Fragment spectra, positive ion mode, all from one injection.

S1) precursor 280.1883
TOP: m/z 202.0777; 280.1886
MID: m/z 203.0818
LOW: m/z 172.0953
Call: The ion is C14H27NNaO3+. This ion alone may not settle the call. Observed at 511 s.

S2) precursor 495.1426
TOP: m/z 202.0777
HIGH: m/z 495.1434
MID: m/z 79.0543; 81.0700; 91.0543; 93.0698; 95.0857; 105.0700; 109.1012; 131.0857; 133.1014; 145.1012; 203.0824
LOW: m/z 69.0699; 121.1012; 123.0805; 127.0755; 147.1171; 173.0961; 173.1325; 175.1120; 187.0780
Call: Low-mass fragments fit 133.1014 C10H13+, 91.0543 C7H7+. Formula candidates: C30H23O7+ (93% of fragment height). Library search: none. Observed at 512 s.

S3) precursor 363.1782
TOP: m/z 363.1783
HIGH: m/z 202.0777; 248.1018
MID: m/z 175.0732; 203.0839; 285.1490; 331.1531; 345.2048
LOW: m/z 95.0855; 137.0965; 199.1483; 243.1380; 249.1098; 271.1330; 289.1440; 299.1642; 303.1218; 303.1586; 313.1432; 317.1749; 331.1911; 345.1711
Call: Ion formula probably C18H28NaO6+. This ion alone may not settle the call. Observed at 518 s.

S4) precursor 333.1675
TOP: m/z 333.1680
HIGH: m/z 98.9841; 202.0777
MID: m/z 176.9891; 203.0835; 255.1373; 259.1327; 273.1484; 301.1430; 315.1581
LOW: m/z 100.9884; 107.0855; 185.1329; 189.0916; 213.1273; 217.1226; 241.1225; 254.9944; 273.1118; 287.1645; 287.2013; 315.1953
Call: Ion formula probably C17H26NaO5+. This ion alone may not settle the call. Observed at 518 s.

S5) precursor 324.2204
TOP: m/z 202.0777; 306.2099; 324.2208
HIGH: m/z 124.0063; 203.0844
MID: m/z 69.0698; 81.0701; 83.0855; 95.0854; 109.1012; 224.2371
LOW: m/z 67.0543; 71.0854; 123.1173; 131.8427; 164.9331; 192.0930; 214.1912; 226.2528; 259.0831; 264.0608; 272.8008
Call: Losses from the precursor: H2O to 306.2099. Low-mass fragments fit 109.1012 C8H13+, 95.0854 C7H11+, 83.0855 C6H11+, 81.0701 C6H9+. No formula scored well. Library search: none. Observed at 512 s.

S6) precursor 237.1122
TOP: m/z 113.0233 [C5H5O3+]; 202.0777
HIGH: m/z 69.0699 [C5H9+]; 125.1325; 159.1169 [C12H15+]; 177.1274; 203.0839; 209.1174 [C12H17O3+]; 219.1380; 219.1745; 237.1113 [precursor]
MID: m/z 95.0856 [C7H11+]; 107.0854 [C8H11+]; 109.1011 [C8H13+]; 111.0442 [C6H7O2+]; 121.1014 [C9H13+]; 135.1165 [C10H15+]; 163.1118 [C11H15O+]; 177.0908 [C11H13O2+]; 191.1066 [C12H15O2+]; 195.1016 [C11H15O3+]; 205.1223
Call: C13H17O4+; most likely C13H16O4 as [M+H]+. No structure assigned. (p = 0.85). Observed at 518 s.
Possible structures for C13H16O4 [M+H]+ (probability): 0.16 C=CCOC(=O)C1C2C=CC(C2)C1C(=O)OC; 0.84 other

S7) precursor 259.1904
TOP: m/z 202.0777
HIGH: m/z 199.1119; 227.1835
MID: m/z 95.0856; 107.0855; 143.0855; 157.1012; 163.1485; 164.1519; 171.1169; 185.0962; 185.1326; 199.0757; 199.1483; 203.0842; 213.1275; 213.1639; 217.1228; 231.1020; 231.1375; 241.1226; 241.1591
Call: Low-mass fragments fit 95.0856 C7H11+. No formula scored well. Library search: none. Observed at 511 s.

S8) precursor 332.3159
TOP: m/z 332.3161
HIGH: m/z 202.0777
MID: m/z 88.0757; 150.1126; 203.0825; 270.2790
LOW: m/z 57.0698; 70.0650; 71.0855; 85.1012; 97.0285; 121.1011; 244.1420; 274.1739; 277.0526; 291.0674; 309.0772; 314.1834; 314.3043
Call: Low-mass fragments fit 150.1126 C6H16NO3+, 88.0757 C4H10NO+, 71.0855 C5H11+, 70.0650 C4H8N+, 57.0698 C4H9+. No formula scored well. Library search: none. Observed at 513 s.

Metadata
Listed for the study as a whole: Synechococcus, environmental samples
Mass spectrometer: Orbitrap Exploris 480
Study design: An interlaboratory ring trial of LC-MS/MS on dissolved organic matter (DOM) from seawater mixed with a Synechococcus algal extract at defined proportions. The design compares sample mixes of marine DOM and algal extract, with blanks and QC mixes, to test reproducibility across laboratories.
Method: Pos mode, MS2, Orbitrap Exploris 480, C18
Material: marine DOM extract only
Project: DOM Interlab Ring Trial LCMS - Lab 26
Accession: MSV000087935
